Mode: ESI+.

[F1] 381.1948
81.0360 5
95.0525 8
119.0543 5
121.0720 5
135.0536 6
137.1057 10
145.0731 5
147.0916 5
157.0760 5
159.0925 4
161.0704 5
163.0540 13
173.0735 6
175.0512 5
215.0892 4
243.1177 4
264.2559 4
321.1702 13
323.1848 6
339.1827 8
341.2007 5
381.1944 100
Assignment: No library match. Formula: undetermined. Mass differences fit C2H2O to 339.1827. By mass alone: 157.0760 C10H9N2+. Observed at 6.1 min.

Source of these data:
Species: Sarcophyton glaucum
MS platform: maXis
Preparation in this study: Dried coral extracted with dichloromethane-methanol (1:1); internal standard added; reverse-phase C18 LC, ESI positive, maXis QTOF.
Sample metadata: latitude and longitude as deposited: 7.27 N, 134.53 E; method: C18 reverse phase, ESI positive, maXis; material: soft coral tissue, dried; extract: dichloromethane-methanol (1:1); genotype: clade D
Project: Sarcophyton coral samples from Palau
